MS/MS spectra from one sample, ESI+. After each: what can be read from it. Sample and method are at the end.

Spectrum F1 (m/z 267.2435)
55.054;495[C4H7+] 57.070;1091[C4H9+] 81.070;526[C6H9+] 85.076;4060[C4H9N2+] 85.101;1265[C6H13+] 95.085;1010[C7H11+] 122.071;419 123.079;2152 124.087;1712 267.243;9999[C16H31N2O+ precursor]
Interpretation: Tentative composition C16H31N2O+. This scan alone may not settle the call. Eluted at 424 s.
Chance of each structure for C16H30N2O [M+H]+: N-(3-cyanopropyl)dodecanamide, CCCCCCCCCCCC(=O)NCCCC#N, p=8% | CCCCCCCCCCCC(=O)NC(=N)C1CC1 (in silico), p=3% | other, p=89%

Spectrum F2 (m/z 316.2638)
58.065;4025[C3H8N+] 65.038;215 91.054;9999[C7H7+] 105.069;270 189.045;217 224.202;1787[C14H26NO+ loss of C7H8] 316.265;2076[C21H34NO+ precursor]
Interpretation: Ion C21H34NO+, likely [M]+ of C21H34NO; structure open. Likely class: Benzene and substituted derivatives. Eluted at 426 s.
Chance of each structure for C21H34NO [M]+: C=CC(=O)CCCCCCCCC[N+](C)(C)Cc1ccccc1 (in silico), p=8% | C=C(C)C(=O)CCCCCCCC[N+](C)(C)Cc1ccccc1 (in silico), p=4% | C=CCCCCCCCCC(=O)C[N+](C)(C)Cc1ccccc1 (in silico), p=3% | other, p=85%

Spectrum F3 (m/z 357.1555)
159.091;4096[C10H11N2+] 184.087;4343[C11H10N3+] 186.102;6586[C11H12N3+] 202.097;1424[C11H12N3O+] 214.098;5600[C12H12N3O+] 257.103;9999[C13H13N4O2+] 258.087;6362[C13H12N3O3+ loss of C5H9NO] 283.083;5039[C14H11N4O3+ loss of C4H10O] 301.094;8129[C14H13N4O4+ loss of C4H8] 357.156;5097[C18H21N4O4+ precursor]
Interpretation: Ion C18H21N4O4+, likely [M+H]+ of C18H20N4O4; structure open. Eluted at 427 s.
Chance of each structure for C18H20N4O4 [M+H]+: CCCCOC(=O)Cn1c2nc(=O)[nH]c(=O)c-2nc2cc(C)c(C)cc21 (in silico), p=14% | other, p=86%

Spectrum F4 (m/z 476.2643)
69.033;815[C4H5O+] 81.034;421[C5H5O+] 89.060;453 107.086;1406[C8H11+] 119.086;9999[C9H11+] 129.055;669[C6H9O3+] 133.065;563[C9H9O+] 135.081;4768 151.076;1648 279.124;664
Interpretation: Tentative composition C26H38NO7+. This scan alone may not settle the call. Eluted at 429 s.

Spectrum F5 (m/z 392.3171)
91.054;9999[C7H7+] 101.060;888[C5H9O2+] 149.024;1581[C8H5O3+] 150.026;774 151.097;484 284.259;429[C17H34NO2+] 300.255;1784 392.319;2409[C24H42NO3+ precursor]
Interpretation: Ion C24H42NO3+, likely [M]+ of C24H42NO3; structure open. Eluted at 432 s.

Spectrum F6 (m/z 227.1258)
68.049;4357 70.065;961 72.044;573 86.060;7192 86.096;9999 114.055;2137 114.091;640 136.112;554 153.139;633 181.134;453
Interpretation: Fragments with one fitting formula: 153.139 C9H17N2+, 136.112 C9H14N+, 86.096 C5H12N+, 70.065 C4H8N+, 68.049 C4H6N+. Commonly read as 86.096 (leucine or isoleucine immonium), though other structures fit. Formula candidates: C8H15N6O2+ 0.12. Eluted at 433 s.

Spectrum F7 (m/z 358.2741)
84.081;1011[C5H10N+] 91.054;9999[C7H7+] 207.175;925[C14H23O+] 242.883;539 266.212;1583 358.276;3208[C23H36NO2+ precursor]
Interpretation: Ion C23H36NO2+, likely [M+H]+ of C23H35NO2; structure open. Eluted at 435 s.
Chance of each structure for C23H35NO2 [M+H]+: CCCCC(C)C=C1CN2CCCC2C(C)(OCc2ccccc2)C1O, p=10% | other, p=90%

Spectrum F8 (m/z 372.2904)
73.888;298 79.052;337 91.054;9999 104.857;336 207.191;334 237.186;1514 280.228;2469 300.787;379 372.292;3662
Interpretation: Fragments with one fitting formula: 91.054 C7H7+. Commonly read as 91.054 (benzyl or tropylium), though other structures fit. Formula candidates: C24H38NO2+ 0.13. Eluted at 435 s.

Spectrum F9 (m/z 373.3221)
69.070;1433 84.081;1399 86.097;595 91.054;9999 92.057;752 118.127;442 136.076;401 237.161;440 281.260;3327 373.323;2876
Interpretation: Fragments with one fitting formula: 91.054 C7H7+, 86.097 C5H12N+, 84.081 C5H10N+, 69.070 C5H9+. Commonly read as 91.054 (benzyl or tropylium), though other structures fit. Eluted at 436 s.

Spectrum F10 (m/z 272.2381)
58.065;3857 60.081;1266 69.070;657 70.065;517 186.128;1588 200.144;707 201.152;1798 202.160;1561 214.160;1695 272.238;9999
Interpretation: Fragments with one fitting formula: 70.065 C4H8N+, 69.070 C5H9+, 60.081 C3H10N+, 58.065 C3H8N+. Eluted at 440 s.

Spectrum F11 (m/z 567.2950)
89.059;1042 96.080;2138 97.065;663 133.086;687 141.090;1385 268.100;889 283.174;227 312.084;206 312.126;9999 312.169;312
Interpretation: Fragments with one fitting formula: 133.086 C6H13O3+, 97.065 C6H9O+, 96.080 C6H10N+, 89.059 C4H9O2+. Eluted at 446 s.

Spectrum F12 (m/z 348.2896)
91.054;9999[C7H7+] 256.227;2495[C15H30NO2+ loss of C7H8] 348.289;2983[C22H38NO2+ precursor]
Interpretation: Ion C22H38NO2+, likely [M]+ of C22H38NO2; structure open. Eluted at 449 s.
Chance of each structure for C22H38NO2 [M]+: C[N+](C)(CCCCCCCCCCCCC(=O)O)Cc1ccccc1 (in silico), p=14% | other, p=86%

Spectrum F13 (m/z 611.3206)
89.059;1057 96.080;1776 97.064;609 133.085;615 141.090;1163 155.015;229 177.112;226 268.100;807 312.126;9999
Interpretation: Fragments with one fitting formula: 97.064 C6H9O+, 96.080 C6H10N+, 89.059 C4H9O2+. Eluted at 449 s.

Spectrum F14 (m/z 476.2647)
107.085;453[C8H11+] 117.070;3139[C9H9+] 119.085;9999[C9H11+] 121.065;586[C8H9O+] 129.054;592[C6H9O3+] 133.065;1296[C9H9O+] 135.081;3452[C9H11O+] 151.075;1048[C9H11O2+] 251.142;471[C18H19O+] 358.891;442
Interpretation: Tentative composition C26H38NO7+. This scan alone may not settle the call. Eluted at 452 s.

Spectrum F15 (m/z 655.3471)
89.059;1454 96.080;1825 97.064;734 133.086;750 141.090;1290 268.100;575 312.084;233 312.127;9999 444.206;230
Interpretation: Fragments with one fitting formula: 141.090 C8H13O2+, 133.086 C6H13O3+, 97.064 C6H9O+, 96.080 C6H10N+, 89.059 C4H9O2+. Eluted at 453 s.

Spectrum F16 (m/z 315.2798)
58.065;3681[C3H8N+] 91.054;9999[C7H7+] 223.217;2842[C14H27N2+ loss of C7H8] 315.280;2254[C21H35N2+ precursor]
Interpretation: Ion C21H35N2+, likely [M]+ of C21H35N2; structure open. Eluted at 454 s.
Chance of each structure for C21H35N2 [M]+: C[N+](C)(CCCCCCCCCCCC#N)Cc1ccccc1 (in silico), p=23% | other, p=77%

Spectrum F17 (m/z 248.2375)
58.065;3337[C3H8N+ dimethyliminium] 91.054;9999[C7H7+ benzyl/tropylium] 156.175;2147[C10H22N+ loss of C7H8] 248.237;1334[C17H30N+ precursor]
Interpretation: Likely Benzyl-dimethyl-octylammonium, CCCCCCCC[N+](C)(C)Cc1ccccc1 (C17H30N, [M]+). Eluted at 457 s.
Chance of each structure for C17H30N [M]+: Benzyl-dimethyl-octylammonium, CCCCCCCC[N+](C)(C)Cc1ccccc1, p=77% | other, p=23%

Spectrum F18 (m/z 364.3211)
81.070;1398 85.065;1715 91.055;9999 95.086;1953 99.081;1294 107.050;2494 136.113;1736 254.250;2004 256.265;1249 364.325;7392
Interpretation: Formula candidates: C23H42NO2+ 0.55. Top candidate: [M+H]+ of C23H41NO2. If C23H42NO2+: assigned ions: 107.050 C7H7O+, 99.081 C6H11O+, 95.086 C7H11+, 91.055 C7H7+, 85.065 C5H9O+, 81.070 C6H9+. Eluted at 459 s.

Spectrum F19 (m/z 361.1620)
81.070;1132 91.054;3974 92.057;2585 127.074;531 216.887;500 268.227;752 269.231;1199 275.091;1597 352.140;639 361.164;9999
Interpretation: Fragments with one fitting formula: 91.054 C7H7+, 81.070 C6H9+. Commonly read as 91.054 (benzyl or tropylium), though other structures fit. Eluted at 459 s.

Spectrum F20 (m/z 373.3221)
84.081;1691[C5H10N+] 91.054;9999[C7H7+] 104.948;719 132.843;558 165.119;548 179.869;650 281.229;877 281.261;2536 313.816;696 373.322;2695[C24H41N2O+ precursor]
Interpretation: Tentative composition C24H41N2O+. Another ion of the same compound would help confirm this. Eluted at 461 s.

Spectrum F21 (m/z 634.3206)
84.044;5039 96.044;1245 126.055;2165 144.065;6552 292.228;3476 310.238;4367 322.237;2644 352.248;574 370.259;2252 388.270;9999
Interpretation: Fragments with one fitting formula: 144.065 C6H10NO3+, 126.055 C6H8NO2+, 96.044 C5H6NO+, 84.044 C4H6NO+. Commonly read as 84.044 (glutamate or glutamine fragment), though other structures fit. Formula candidates: C31H49NNaO11+ 0.27. Eluted at 461 s.

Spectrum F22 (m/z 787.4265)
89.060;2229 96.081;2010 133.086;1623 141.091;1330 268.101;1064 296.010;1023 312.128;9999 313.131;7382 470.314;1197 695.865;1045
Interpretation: Fragments with one fitting formula: 141.091 C8H13O2+, 133.086 C6H13O3+, 96.081 C6H10N+, 89.060 C4H9O2+. Commonly read as 133.086 (polyethylene glycol unit), 89.060 (polyethylene glycol unit), though other structures fit. Eluted at 461 s.

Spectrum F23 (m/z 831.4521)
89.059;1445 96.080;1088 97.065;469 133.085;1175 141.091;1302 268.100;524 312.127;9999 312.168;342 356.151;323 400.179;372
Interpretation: Fragments with one fitting formula: 141.091 C8H13O2+, 133.085 C6H13O3+, 96.080 C6H10N+, 89.059 C4H9O2+. Eluted at 463 s.

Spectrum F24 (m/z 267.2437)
57.070;1598[C4H9+] 67.054;1086[C5H7+] 71.049;1682[C4H7O+] 81.070;1462[C6H9+] 85.076;9999[C4H9N2+] 95.085;1016[C7H11+] 123.079;1974 124.087;1452 183.174;3576[C12H23O+ loss of C4H8N2] 267.244;3005[C16H31N2O+ precursor]
Interpretation: Tentative composition C16H31N2O+. Eluted at 465 s.
Chance of each structure for C16H30N2O [M+H]+: N-(3-cyanopropyl)dodecanamide, CCCCCCCCCCCC(=O)NCCCC#N, p=12% | CCCCCCCCCCCC(=O)NC(=N)C1CC1 (in silico), p=4% | other, p=84%

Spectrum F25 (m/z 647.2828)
89.060;1070[C4H9O2+] 93.070;1487[C7H9+] 103.054;636[C8H7+] 121.065;9999[C8H9O+] 125.000;1075[C2H6O4P+] 147.080;707[C10H11O+] 165.091;2885[C10H13O2+] 169.026;770[C4H10O5P+] 201.034;605 452.822;624
Interpretation: Tentative composition C30H48O13P+. Eluted at 466 s.
Chance of each structure for C30H47O13P [M+H]+: O=P(O)(OCCOCCOCCOCCOCCOc1ccccc1)OCCOCCOCCOCCOc1ccccc1 (in silico), p=14% | other, p=86%

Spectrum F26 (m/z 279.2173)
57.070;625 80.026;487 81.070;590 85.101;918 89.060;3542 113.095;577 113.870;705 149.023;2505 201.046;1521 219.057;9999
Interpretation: Fragments with one fitting formula: 89.060 C4H9O2+, 85.101 C6H13+, 57.070 C4H9+. Commonly read as 89.060 (polyethylene glycol unit), though other structures fit. Eluted at 467 s.

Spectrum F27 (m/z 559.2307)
91.054;319 93.070;1400[C7H9+] 95.049;425[C6H7O+] 121.065;9999[C8H9O+] 125.000;325 147.081;497[C10H11O+] 165.091;3266[C10H13O2+] 209.117;855[C12H17O3+] 307.095;367 351.121;323
Interpretation: Ion C26H40O11P+, likely [M+H]+ of C26H39O11P; structure open. Eluted at 468 s.
Chance of each structure for C26H39O11P [M+H]+: O=P(O)(OCCOCCOCCOCCOc1ccccc1)OCCOCCOCCOc1ccccc1 (in silico), p=16% | other, p=84%

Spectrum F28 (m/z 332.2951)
91.054;9999[C7H7+] 240.232;2627[C15H30NO+ loss of C7H8] 332.294;2773[C22H38NO+ precursor]
Interpretation: Ion C22H38NO+, likely [M+H]+ of C22H37NO; structure open. Likely class: Benzene and substituted derivatives. Eluted at 469 s.
Chance of each structure for C22H37NO [M+H]+: N-Benzylpentadecanamide, CCCCCCCCCCCCCCC(=O)NCc1ccccc1, p=15% | other, p=85%

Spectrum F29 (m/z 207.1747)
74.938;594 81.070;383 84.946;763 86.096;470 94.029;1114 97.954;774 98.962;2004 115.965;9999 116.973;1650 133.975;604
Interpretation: Tentative composition C14H23O+. Another ion of the same compound would help confirm this. Much of the strong signal is not assigned to this ion. Eluted at 470 s.

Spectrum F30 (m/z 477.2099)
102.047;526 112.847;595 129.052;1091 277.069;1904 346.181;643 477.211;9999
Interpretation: Tentative composition C23H34NaO9+. Eluted at 470 s.

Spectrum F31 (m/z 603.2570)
93.070;2004[C7H9+] 94.073;665 95.049;669[C6H7O+] 121.065;9999[C8H9O+] 122.068;3603 125.000;638[C2H6O4P+] 165.091;1595[C10H13O2+] 166.095;713 209.117;710[C12H17O3+] 210.120;976
Interpretation: Tentative composition C28H44O12P+. Eluted at 473 s.

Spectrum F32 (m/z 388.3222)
89.060;1196 91.054;9999[C7H7+] 253.217;843 296.226;716 296.260;2749 335.057;470 388.323;3867[C25H42NO2+ precursor]
Interpretation: Ion C25H42NO2+, likely [M]+ of C25H42NO2; structure open. Eluted at 475 s.

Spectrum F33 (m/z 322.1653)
74.024;877[C2H4NO2+] 91.054;1048[C7H7+] 92.058;908 121.028;2235[C7H5O2+] 122.060;1103[C7H8NO+] 134.060;2600[C8H8NO+] 150.055;9999[C8H8NO2+] 152.070;1701[C8H10NO2+] 248.092;1119[C13H14NO4+ loss of C4H10O] 252.124;1459[C13H18NO4+ loss of C4H6O]
Interpretation: Ion C17H24NO5+, likely [M+H]+ of C17H23NO5; structure open. Eluted at 477 s.

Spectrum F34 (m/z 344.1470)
65.052;402 89.059;690 91.054;9999[C7H7+] 252.232;2553 277.779;392
Interpretation: Ion C17H23NNaO5+, likely [M+Na]+ of C17H23NO5; structure open. Another ion of the same compound would help confirm this. Eluted at 478 s.

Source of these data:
Source: Escherichia coli
Acquired on: Orbitrap ID-X
Preparation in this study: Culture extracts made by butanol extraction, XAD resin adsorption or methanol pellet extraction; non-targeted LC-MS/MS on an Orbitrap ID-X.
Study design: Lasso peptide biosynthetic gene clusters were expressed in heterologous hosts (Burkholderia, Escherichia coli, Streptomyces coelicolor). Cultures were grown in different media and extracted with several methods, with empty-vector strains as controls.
This injection: method: Orbitrap ID-X LC-MS/MS; extract: butanol
Data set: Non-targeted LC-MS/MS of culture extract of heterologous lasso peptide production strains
